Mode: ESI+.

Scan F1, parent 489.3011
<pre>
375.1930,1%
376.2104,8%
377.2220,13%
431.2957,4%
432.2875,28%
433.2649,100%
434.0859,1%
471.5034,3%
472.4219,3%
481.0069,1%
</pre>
Likely formula C29H43O4P ([M+H]+, ion C29H44O4P+). What was isolated is the M+2 isotope of that ion. tR 734 s.

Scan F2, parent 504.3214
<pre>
319.1089,7% C17H20O4P+
375.1716,100% C21H28O4P+
431.2337,68% C25H36O4P+
487.2967,20% C29H44O4P+
</pre>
Ion formula probably C29H47NO4P+. tR 736 s.
Chance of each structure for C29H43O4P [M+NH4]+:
  47% CC(C)(C)c1cc2c(c(C(C)(C)C)c1)OP(=O)(O)Oc1c(cc(C(C)(C)C)cc1C(C)(C)C)C2
  53% not listed

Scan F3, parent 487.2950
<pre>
263.0457,1%
319.1089,18% C17H20O4P+
375.1716,100% C21H28O4P+
431.2337,15% C25H36O4P+
</pre>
[M+H]+ of C29H43O4P; best candidate, uncertain: CC(C)(C)c1cc2c(c(C(C)(C)C)c1)OP(=O)(O)Oc1c(cc(C(C)(C)C)cc1C(C)(C)C)C2. Class: Organic phosphoric acids and derivatives. tR 736 s.
Chance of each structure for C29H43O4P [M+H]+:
  54% CC(C)(C)c1cc2c(c(C(C)(C)C)c1)OP(=O)(O)Oc1c(cc(C(C)(C)C)cc1C(C)(C)C)C2
  4% CC(C)(C)c1ccc2c(C(C)(C)C)c1Cc1c(C(C)(C)C)ccc(c1C(C)(C)C)OP(=O)(O)O2
  4% COP1(=O)Oc2c(cc(C(C)(C)C)cc2C(C)(C)C)-c2cc(C(C)(C)C)cc(C(C)(C)C)c2O1
  4% CC(C)(C)c1cc2c(c(C(C)(C)C)c1)Cc1c(cc(C(C)(C)C)cc1C(C)(C)C)OP(=O)(O)O2
  34% not listed

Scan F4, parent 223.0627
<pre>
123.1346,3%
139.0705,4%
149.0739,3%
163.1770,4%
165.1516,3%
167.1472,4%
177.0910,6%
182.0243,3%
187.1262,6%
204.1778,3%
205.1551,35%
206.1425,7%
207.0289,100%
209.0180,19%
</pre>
Likely siloxane background ion. A better scan would help confirm this. tR 744 s.

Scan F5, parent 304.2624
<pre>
107.0852,17% C8H11+
121.1010,36% C9H13+
133.1010,20% C10H13+
135.1166,33% C10H15+
149.1323,28% C11H17+
163.1481,27% C12H19+
175.1479,26% C13H19+
177.1634,18% C13H21+
189.1635,29% C14H21+
203.1791,24% C15H23+
212.2370,17% C14H30N+
269.2262,28% C20H29+
287.2365,100% C20H31O+
304.2626,48% precursor
</pre>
Likely formula C20H33NO ([M+H]+, ion C20H34NO+). Class: Fatty Acyls. tR 752 s.

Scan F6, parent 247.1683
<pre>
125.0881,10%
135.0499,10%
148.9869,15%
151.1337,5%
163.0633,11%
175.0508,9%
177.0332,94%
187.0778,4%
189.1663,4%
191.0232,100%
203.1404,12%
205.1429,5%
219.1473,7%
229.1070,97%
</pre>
Composition C16H23O2+; not identified further. A better scan would help confirm this. Some main peaks are unassigned, so the spectrum may be mixed. tR 762 s.

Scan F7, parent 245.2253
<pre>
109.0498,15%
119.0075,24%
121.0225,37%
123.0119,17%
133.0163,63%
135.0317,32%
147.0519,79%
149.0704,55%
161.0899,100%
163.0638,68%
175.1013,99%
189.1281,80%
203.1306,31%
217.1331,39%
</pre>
Composition C18H29+; not identified further. A better scan would help confirm this. Some main peaks are unassigned, so the spectrum may be mixed. tR 766 s.

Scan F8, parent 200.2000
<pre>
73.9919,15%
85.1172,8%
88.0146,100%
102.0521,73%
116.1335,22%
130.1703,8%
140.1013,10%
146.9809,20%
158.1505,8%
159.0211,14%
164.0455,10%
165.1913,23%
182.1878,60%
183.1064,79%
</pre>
Ion formula probably C12H26NO+. Some main peaks are unassigned, so the spectrum may be mixed. tR 767 s.

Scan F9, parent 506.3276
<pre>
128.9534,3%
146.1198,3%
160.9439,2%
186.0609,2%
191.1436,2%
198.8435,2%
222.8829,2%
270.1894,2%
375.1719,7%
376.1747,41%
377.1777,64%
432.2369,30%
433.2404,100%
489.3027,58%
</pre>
Losses from the precursor: NH3 to 489.3027. Candidate ion formulas, none certain: C29H48NO4S+ 0.65; C23H49NNaO9+ 0.12. Under C29H48NO4S+: fragment formulas: 489.3027 C29H45O4S+, 433.2404 C25H37O4S+, 377.1777 C21H29O4S+. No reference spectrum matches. tR 767 s.

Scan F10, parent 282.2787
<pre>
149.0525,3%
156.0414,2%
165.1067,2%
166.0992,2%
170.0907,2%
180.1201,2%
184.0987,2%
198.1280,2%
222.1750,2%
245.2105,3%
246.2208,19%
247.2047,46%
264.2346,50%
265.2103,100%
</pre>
Composition C18H36NO+; not identified further. A better scan would help confirm this. Some main peaks are unassigned, so the spectrum may be mixed. tR 775 s.

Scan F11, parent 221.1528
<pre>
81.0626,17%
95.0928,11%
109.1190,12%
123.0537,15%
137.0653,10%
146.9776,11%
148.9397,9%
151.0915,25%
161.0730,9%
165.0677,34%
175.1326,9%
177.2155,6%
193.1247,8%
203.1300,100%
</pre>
Composition C14H21O2+; not identified further. A better scan would help confirm this. Some main peaks are unassigned, so the spectrum may be mixed. tR 780 s.

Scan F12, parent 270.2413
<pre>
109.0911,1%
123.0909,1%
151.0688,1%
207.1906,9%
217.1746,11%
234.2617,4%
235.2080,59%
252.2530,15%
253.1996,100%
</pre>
Composition C16H32NO2+; not identified further. A better scan would help confirm this. Some main peaks are unassigned, so the spectrum may be mixed. tR 784 s.

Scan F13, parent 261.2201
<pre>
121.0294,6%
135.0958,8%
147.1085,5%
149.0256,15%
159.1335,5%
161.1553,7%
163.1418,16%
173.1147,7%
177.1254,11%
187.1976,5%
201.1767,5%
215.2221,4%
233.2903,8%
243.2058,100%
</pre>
Ion formula probably C18H29O+. A better scan would help confirm this. tR 789 s.

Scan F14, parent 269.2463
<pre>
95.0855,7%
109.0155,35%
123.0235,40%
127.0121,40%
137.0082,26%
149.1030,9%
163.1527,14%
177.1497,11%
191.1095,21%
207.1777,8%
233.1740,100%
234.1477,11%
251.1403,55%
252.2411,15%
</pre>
Ion formula probably C17H33O2+. Some main peaks are unassigned, so the spectrum may be mixed. tR 792 s.

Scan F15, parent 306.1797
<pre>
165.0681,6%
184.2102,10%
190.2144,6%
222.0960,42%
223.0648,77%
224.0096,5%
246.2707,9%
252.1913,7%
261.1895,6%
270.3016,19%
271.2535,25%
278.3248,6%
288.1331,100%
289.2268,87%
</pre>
Ion formula probably C16H24N3O3+. A better scan would help confirm this. Some main peaks are unassigned, so the spectrum may be mixed. tR 793 s.

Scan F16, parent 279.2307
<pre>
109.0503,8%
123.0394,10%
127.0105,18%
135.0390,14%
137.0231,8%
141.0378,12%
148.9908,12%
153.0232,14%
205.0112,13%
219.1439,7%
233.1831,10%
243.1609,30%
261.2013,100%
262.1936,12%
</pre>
Composition C18H31O2+; not identified further. A better scan would help confirm this. Some main peaks are unassigned, so the spectrum may be mixed. tR 798 s.

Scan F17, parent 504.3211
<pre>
106.9807,1%
128.9533,4%
184.8886,9%
206.9760,3%
217.0985,6% C10H18O3P+
218.1034,4%
263.0469,2%
319.1088,17% C17H20O4P+
354.0785,1%
354.1924,3%
375.1714,100% C21H28O4P+
431.2335,22% C25H36O4P+
448.1720,5%
487.3006,2%
</pre>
Likely formula C29H43O4P ([M+NH4]+, ion C29H47NO4P+). tR 799 s.
Chance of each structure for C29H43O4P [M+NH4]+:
  36% CC(C)(C)c1cc2c(c(C(C)(C)C)c1)OP(=O)(O)Oc1c(cc(C(C)(C)C)cc1C(C)(C)C)C2
  64% not listed

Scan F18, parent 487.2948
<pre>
263.0451,1%
319.1085,18% C17H20O4P+
375.1712,100% C21H28O4P+
431.2332,14% C25H36O4P+
</pre>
[M+H]+ of C29H43O4P; best candidate, uncertain: CC(C)(C)c1cc2c(c(C(C)(C)C)c1)OP(=O)(O)Oc1c(cc(C(C)(C)C)cc1C(C)(C)C)C2. Class: Organic phosphoric acids and derivatives. tR 800 s.
Chance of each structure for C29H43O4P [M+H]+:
  54% CC(C)(C)c1cc2c(c(C(C)(C)C)c1)OP(=O)(O)Oc1c(cc(C(C)(C)C)cc1C(C)(C)C)C2
  4% CC(C)(C)c1ccc2c(C(C)(C)C)c1Cc1c(C(C)(C)C)ccc(c1C(C)(C)C)OP(=O)(O)O2
  4% COP1(=O)Oc2c(cc(C(C)(C)C)cc2C(C)(C)C)-c2cc(C(C)(C)C)cc(C(C)(C)C)c2O1
  4% CC(C)(C)c1cc2c(c(C(C)(C)C)c1)Cc1c(cc(C(C)(C)C)cc1C(C)(C)C)OP(=O)(O)O2
  34% not listed

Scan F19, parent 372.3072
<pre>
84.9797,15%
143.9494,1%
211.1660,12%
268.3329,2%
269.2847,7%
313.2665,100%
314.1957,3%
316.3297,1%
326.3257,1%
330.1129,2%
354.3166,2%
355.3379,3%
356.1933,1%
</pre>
Ion formula probably C21H42NO4+. A better scan would help confirm this. Some main peaks are unassigned, so the spectrum may be mixed. tR 805 s.

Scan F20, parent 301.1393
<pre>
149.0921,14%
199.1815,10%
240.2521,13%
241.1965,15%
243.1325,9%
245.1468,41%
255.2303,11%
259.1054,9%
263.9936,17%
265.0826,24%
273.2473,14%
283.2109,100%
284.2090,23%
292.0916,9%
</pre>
Ion formula probably C16H22NaO4+. Some main peaks are unassigned, so the spectrum may be mixed. tR 806 s.

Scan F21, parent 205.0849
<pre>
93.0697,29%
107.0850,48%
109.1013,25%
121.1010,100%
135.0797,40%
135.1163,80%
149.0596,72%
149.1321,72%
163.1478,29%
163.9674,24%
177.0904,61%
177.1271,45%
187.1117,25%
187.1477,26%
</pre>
Composition C12H13O3+; not identified further. tR 806 s.

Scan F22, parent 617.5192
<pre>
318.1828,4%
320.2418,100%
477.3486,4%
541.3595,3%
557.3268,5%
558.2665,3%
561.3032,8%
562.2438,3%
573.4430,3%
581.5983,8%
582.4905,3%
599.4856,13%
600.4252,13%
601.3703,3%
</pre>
Ion formula probably C36H70N2NaO4+. This ion alone may not settle the call. tR 810 s.

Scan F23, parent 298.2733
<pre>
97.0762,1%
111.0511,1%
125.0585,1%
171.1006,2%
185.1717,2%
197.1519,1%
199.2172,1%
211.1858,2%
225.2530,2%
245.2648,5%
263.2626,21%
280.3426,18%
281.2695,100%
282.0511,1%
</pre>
Composition C18H36NO2+; not identified further. A better scan would help confirm this. tR 813 s.

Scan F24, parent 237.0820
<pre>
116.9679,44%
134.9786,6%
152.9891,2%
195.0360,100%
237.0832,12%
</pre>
Reads as calcium adduct ion (CaC8H21O3S+). tR 817 s.

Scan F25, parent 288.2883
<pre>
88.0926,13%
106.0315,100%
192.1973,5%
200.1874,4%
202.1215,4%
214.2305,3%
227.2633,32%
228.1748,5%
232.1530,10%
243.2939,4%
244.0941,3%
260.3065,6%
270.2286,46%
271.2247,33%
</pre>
Ion formula probably C17H38NO2+. Some main peaks are unassigned, so the spectrum may be mixed. tR 821 s.

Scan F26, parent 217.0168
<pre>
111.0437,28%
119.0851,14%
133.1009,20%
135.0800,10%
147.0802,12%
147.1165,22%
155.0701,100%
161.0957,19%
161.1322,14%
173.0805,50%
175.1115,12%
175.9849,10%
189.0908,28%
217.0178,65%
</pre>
No formula scored well. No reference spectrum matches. tR 822 s.

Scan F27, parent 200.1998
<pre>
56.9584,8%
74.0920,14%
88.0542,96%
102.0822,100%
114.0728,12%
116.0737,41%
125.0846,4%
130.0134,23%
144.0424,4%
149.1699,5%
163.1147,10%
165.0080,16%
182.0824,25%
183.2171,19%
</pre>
Ion formula probably C12H26NO+. Some main peaks are unassigned, so the spectrum may be mixed. tR 826 s.

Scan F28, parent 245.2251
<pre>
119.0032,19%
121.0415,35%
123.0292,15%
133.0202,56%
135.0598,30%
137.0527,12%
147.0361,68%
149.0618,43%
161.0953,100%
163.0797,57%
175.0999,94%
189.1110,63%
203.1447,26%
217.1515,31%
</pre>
Composition C18H29+; not identified further. A better scan would help confirm this. Some main peaks are unassigned, so the spectrum may be mixed. tR 827 s.

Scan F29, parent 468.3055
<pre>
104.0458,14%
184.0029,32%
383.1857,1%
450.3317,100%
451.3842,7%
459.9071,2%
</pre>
Ion formula probably C22H47NO7P+. A better scan would help confirm this. Some main peaks are unassigned, so the spectrum may be mixed. tR 830 s.

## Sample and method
Source: Homo sapiens
MS platform: LTQ Orbitrap Velos
Preparation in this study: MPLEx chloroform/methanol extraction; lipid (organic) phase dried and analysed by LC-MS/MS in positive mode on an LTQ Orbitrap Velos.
Treatment: MERS-CoV delta35 mutant infection
Material: Calu-3 2B4 cells
Time: 7 hours
Method: lipidomics, positive mode
Title: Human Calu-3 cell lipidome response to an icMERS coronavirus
